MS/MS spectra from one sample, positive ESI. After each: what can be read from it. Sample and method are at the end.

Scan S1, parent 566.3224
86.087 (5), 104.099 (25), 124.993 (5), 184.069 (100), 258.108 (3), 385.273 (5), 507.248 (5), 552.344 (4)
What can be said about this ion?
Ion formula C28H50NNaO7P+; adduct and structure open. A better scan would help confirm this. It comes off at 393 s.

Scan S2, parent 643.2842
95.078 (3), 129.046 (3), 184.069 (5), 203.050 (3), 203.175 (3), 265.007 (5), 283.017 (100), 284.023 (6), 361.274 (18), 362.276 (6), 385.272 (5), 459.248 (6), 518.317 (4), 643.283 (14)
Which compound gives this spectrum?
Ion formula C29H49NaO12P+; adduct and structure open. A better scan would help confirm this. It comes off at 396 s.

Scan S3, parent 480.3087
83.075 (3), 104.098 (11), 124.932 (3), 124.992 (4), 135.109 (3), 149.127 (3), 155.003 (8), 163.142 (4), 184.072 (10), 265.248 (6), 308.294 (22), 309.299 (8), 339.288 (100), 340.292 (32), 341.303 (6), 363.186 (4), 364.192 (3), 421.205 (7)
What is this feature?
Ion formula C23H47NO7P+; adduct and structure open. A better scan would help confirm this. It comes off at 399 s.

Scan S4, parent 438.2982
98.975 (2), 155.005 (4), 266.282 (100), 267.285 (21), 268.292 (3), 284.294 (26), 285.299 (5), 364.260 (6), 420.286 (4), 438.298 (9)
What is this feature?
Best ion formula, uncertain: C21H45NO6P+. Another ion of the same compound would help confirm this. It comes off at 399 s.

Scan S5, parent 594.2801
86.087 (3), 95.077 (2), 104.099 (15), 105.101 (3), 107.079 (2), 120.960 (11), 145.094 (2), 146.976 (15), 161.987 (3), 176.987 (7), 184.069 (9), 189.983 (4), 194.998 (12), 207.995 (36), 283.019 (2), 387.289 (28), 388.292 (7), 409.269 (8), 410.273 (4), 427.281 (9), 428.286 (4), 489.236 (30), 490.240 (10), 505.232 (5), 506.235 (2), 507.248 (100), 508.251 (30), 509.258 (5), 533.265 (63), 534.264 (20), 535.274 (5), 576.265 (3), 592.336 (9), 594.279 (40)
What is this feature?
Likely the lipid LPS 22:5 (C28H46NO9P, [M+Na]+). It comes off at 401 s.
Annotated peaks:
- 594.279 = C28H46NNaO9P+ precursor
- 533.265 = C27H43NaO7P+ (loss of CH3NO2)
- 507.248 = C25H41NaO7P+ (loss of C3H5NO2)
- 505.232 = C25H39NaO7P+ (loss of C3H7NO2)
- 387.289 = C25H39O3+

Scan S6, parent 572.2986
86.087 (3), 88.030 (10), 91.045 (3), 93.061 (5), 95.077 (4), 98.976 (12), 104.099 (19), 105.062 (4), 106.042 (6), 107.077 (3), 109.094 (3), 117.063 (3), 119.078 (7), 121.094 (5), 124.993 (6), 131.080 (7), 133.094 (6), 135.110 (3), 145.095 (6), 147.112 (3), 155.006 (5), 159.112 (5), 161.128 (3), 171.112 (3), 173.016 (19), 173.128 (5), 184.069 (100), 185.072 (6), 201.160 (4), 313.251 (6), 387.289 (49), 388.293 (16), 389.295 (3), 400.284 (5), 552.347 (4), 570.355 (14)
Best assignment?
Best ion formula, uncertain: C28H47NO9P+. It comes off at 402 s.

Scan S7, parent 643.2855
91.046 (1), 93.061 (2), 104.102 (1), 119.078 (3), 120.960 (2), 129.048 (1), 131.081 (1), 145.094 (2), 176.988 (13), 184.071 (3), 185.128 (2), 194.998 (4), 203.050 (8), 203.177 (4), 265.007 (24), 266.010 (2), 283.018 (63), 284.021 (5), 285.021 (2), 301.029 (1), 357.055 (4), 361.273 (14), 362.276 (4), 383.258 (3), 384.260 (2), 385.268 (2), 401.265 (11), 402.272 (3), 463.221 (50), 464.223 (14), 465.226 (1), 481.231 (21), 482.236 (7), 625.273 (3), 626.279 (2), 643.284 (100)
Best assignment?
Ion formula C29H49NaO12P+; adduct and structure open. It comes off at 403 s.

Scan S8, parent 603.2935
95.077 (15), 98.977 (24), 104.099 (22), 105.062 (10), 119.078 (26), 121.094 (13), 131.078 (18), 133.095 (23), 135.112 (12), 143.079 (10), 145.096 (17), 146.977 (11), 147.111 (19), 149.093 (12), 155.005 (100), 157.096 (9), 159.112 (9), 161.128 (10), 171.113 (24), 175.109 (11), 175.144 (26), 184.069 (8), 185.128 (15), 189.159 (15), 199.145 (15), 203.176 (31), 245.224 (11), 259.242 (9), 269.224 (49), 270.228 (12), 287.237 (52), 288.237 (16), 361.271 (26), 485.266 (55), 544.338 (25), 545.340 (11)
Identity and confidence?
Best ion formula, uncertain: C29H48O11P+. A better scan would help confirm this. Much of the strong signal is not assigned to this ion. It comes off at 403 s.

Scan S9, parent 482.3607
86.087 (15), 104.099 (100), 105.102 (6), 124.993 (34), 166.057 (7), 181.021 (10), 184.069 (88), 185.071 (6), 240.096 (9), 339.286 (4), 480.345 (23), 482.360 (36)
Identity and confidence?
Ion formula C24H53NO6P+; adduct and structure open. Much of the strong signal is not assigned to this ion. It comes off at 405 s.

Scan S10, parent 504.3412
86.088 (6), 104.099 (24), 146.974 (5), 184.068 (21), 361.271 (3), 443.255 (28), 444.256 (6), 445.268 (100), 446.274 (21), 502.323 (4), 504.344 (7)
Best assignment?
Tentatively the lipid LPC O-16:0 (C24H52NO6P, [M+Na]+). It comes off at 406 s.
Annotated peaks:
- 504.344 = C24H52NNaO6P+ precursor
- 445.268 = C21H43NaO6P+ (loss of C3H9N)

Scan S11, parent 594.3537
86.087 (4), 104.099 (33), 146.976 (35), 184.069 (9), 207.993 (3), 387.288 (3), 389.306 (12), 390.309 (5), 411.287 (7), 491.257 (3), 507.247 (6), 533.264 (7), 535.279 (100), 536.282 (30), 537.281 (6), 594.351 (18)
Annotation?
Likely formula C30H54NO7P ([M+Na]+, ion C30H54NNaO7P+). Class: Glycerophospholipids. It comes off at 408 s.
Annotated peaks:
- 594.351 = C30H54NNaO7P+ precursor
- 535.279 = C27H45NaO7P+ (loss of C3H9N)
- 507.247 = C25H41NaO7P+ (loss of C5H13N)
- 389.306 = C25H41O3+

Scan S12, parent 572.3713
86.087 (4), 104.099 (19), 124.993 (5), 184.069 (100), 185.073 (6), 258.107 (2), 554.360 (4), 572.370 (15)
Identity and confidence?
Ion formula C30H55NO7P+; adduct and structure open. It comes off at 409 s.

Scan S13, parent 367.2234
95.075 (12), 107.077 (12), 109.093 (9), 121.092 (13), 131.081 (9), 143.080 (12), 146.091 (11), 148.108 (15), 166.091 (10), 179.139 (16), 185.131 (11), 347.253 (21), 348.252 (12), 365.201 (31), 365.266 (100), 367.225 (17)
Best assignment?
Best ion formula, uncertain: C22H32NaO3+. A better scan would help confirm this. Much of the strong signal is not assigned to this ion. It comes off at 413 s.

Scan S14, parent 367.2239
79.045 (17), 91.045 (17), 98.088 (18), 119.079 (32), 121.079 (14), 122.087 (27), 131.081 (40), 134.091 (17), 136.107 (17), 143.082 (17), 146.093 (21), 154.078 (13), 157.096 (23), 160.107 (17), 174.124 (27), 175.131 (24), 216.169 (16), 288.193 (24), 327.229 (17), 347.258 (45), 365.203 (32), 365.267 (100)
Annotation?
Best ion formula, uncertain: C22H32NaO3+. A better scan would help confirm this. Much of the strong signal is not assigned to this ion. It comes off at 414 s.

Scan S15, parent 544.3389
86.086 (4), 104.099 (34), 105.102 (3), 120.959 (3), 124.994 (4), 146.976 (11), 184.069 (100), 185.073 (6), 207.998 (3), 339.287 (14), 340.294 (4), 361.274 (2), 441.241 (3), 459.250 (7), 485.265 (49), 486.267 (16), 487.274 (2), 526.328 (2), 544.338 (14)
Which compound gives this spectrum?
Best ion formula, uncertain: C28H51NO7P+. It comes off at 416 s.

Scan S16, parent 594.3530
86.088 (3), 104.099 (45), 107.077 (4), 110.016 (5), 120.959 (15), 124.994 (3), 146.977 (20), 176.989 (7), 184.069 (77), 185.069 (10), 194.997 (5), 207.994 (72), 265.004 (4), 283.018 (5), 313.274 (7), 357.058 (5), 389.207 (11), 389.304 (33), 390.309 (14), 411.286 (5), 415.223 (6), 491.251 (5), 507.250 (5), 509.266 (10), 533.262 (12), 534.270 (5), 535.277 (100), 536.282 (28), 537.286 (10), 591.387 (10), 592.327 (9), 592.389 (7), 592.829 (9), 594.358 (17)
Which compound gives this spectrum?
Best ion formula, uncertain: C30H54NNaO7P+. A better scan would help confirm this. It comes off at 416 s.

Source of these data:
Species: Kyphosus vaigiensis
Instrument: maXis
Preparation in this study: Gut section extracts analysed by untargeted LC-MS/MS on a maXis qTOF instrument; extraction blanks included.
Treatment: Gracilaria diet
Setting: farmed
Material: pyloric caeca
Study: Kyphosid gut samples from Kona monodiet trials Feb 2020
Keywords: fish, seaweed, digestion, metabolomics
Accession: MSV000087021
